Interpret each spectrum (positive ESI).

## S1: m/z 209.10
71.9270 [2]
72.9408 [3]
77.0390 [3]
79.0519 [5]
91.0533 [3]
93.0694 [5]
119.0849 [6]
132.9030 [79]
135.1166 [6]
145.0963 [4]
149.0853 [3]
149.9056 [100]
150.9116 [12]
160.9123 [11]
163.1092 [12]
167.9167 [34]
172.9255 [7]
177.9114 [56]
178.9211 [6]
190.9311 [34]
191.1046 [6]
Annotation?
Reads as inorganic or metal-containing ion. It comes off at 7.0 min.

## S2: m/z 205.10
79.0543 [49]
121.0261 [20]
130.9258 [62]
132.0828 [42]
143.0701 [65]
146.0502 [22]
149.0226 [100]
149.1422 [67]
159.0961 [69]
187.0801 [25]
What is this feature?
By mass alone: 79.0543 C6H7+. No confident formula. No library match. It comes off at 7.0 min.

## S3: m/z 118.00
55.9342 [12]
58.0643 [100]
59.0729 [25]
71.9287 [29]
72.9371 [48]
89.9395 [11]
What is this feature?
Reads as inorganic or metal-containing ion. It comes off at 7.0 min.

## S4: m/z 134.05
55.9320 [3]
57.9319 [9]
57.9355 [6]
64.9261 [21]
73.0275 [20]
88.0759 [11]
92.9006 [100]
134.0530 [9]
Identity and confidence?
Reads as inorganic or metal-containing ion. A better scan would help confirm this. It comes off at 7.0 min.

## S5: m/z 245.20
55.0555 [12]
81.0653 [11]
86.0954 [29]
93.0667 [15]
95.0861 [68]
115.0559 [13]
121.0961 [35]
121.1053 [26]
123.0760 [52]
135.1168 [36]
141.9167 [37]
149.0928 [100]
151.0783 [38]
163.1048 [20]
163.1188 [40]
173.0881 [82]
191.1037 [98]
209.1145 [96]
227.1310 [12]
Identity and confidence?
Reads as inorganic or metal-containing ion. A better scan would help confirm this. It comes off at 7.0 min.

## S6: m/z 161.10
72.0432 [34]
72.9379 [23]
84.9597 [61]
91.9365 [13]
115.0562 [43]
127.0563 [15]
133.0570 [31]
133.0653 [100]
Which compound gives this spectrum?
Reads as inorganic or metal-containing ion. A better scan would help confirm this. It comes off at 7.0 min.

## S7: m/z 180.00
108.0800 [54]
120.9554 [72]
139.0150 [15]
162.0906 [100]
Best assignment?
Reads as inorganic or metal-containing ion. A better scan would help confirm this. It comes off at 7.0 min.

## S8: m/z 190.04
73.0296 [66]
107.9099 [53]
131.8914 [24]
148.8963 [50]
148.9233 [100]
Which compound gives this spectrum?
Reads as inorganic or metal-containing ion. A better scan would help confirm this. It comes off at 7.0 min.

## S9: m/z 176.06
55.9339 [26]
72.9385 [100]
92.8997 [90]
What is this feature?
Reads as inorganic or metal-containing ion. A better scan would help confirm this. It comes off at 7.0 min.

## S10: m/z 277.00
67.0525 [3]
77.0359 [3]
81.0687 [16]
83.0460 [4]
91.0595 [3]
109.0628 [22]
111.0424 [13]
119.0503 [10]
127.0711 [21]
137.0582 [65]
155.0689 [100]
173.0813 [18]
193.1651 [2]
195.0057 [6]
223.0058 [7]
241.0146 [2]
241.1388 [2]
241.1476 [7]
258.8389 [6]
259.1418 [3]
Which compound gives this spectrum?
Reads as inorganic or metal-containing ion. A better scan would help confirm this. It comes off at 7.0 min.

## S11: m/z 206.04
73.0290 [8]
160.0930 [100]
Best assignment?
Reads as inorganic or metal-containing ion. A better scan would help confirm this. It comes off at 7.0 min.

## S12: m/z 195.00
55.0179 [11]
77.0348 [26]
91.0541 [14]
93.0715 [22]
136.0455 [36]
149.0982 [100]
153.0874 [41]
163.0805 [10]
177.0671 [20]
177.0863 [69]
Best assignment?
No confident formula. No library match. It comes off at 7.0 min.

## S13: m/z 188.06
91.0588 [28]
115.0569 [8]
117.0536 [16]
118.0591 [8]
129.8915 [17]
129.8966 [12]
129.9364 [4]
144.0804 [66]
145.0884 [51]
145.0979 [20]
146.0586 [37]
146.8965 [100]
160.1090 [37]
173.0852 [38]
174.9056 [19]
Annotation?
Reads as inorganic or metal-containing ion. A better scan would help confirm this. It comes off at 7.0 min.

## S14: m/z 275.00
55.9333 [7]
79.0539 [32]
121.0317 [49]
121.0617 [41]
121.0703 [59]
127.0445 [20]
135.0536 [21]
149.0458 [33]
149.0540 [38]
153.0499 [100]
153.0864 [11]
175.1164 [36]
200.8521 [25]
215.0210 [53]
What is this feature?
No confident formula. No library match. It comes off at 6.9 min.

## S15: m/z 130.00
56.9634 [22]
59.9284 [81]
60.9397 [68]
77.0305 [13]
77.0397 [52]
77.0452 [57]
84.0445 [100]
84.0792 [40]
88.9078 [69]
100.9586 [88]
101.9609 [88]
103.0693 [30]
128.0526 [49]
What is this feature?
Reads as inorganic or metal-containing ion. A better scan would help confirm this. It comes off at 7.0 min.

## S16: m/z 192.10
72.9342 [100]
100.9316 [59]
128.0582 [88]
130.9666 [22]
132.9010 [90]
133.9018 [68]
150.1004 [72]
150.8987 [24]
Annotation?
Reads as inorganic or metal-containing ion. A better scan would help confirm this. It comes off at 7.0 min.

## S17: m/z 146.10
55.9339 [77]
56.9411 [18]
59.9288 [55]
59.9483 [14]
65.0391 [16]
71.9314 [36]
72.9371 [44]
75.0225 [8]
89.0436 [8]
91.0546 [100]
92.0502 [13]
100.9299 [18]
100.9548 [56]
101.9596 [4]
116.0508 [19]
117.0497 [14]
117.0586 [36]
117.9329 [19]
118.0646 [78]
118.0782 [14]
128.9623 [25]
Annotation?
Reads as inorganic or metal-containing ion. A better scan would help confirm this. It comes off at 7.0 min.

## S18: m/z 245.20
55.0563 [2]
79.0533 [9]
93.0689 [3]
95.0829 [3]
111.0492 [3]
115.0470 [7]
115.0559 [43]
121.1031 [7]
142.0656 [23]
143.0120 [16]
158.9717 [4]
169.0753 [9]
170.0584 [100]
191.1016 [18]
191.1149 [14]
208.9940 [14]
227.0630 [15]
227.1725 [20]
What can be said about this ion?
Reads as inorganic or metal-containing ion. A better scan would help confirm this. It comes off at 6.9 min.

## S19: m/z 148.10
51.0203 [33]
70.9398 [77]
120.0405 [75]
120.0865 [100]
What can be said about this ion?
Reads as inorganic or metal-containing ion. A better scan would help confirm this. It comes off at 7.0 min.

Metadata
Sample origin: Mus musculus
Acquired on: ABI Sciex 5600 TripleTOF
Preparation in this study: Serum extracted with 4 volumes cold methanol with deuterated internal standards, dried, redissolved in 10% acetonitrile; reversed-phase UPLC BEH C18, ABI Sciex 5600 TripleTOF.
Sample: genotype: wild type; treatment: none (chow diet); material: serum; chromatography: Reversed phase; ACQUITY UPLC BEH C18 (100 x 2.1mm,1.7um)
Project: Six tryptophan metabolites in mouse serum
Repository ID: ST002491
